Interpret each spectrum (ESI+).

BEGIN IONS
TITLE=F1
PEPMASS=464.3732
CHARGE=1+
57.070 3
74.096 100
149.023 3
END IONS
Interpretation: Best ion formula, uncertain: C28H50NO4+. Confidence 0.78. Observed at 29.2 min. Collision energy 30.
Assigned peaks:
- 74.096 C4H12N+

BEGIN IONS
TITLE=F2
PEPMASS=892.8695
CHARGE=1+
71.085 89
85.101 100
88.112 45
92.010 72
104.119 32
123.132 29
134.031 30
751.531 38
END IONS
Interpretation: Best ion formula, uncertain: C57H114NO5+. A better scan would help confirm this. Confidence 0.81. Observed at 29.2 min. Collision energy 30.
Assigned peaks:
- 85.101 C6H13+
- 71.085 C5H11+

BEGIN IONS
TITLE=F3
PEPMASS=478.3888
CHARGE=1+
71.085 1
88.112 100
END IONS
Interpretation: Best ion formula, uncertain: C29H52NO4+. Confidence 0.81. Observed at 29.2 min. Collision energy 30.
Assigned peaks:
- 88.112 C5H14N+

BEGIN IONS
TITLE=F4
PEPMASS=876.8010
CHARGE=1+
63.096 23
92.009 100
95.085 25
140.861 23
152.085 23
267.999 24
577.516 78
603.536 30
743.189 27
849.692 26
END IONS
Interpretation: Composition C55H106NO6+; not identified further. Some main peaks are unassigned, so the spectrum may be mixed. Observed at 29.3 min. Collision energy 30.

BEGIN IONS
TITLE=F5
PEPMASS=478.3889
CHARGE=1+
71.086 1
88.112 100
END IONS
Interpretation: Best ion formula, uncertain: C29H52NO4+. Confidence 0.81. Observed at 29.3 min. Collision energy 30.
Assigned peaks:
- 88.112 C5H14N+

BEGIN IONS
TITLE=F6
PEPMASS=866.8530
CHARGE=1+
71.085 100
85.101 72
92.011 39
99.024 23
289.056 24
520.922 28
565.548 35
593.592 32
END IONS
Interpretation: Best ion formula, uncertain: C55H112NO5+. A better scan would help confirm this. Observed at 29.4 min. Collision energy 30.

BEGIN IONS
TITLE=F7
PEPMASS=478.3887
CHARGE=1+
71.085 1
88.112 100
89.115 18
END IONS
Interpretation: Best ion formula, uncertain: C29H52NO4+. Confidence 0.78. Observed at 29.5 min. Collision energy 30.
Assigned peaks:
- 88.112 C5H14N+

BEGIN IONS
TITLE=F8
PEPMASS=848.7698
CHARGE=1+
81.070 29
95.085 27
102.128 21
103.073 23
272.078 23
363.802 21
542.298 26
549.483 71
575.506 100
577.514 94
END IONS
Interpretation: Composition C53H102NO6+; not identified further. Observed at 29.5 min. Collision energy 30.

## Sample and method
Source: Mus musculus
Instrument: Thermo Q Exactive Orbitrap
Preparation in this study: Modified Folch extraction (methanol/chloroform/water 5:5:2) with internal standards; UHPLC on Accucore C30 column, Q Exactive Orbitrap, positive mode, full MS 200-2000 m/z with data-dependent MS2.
This injection: cobalamin: 500 nM; genotype: Bckdha knockout; material: differentiated adipocytes (cultured cells); treatment: iso-FA 16:0[D7] tracer; strain: 3T3-L1; time: 96 h; dose: 100 uM
Title: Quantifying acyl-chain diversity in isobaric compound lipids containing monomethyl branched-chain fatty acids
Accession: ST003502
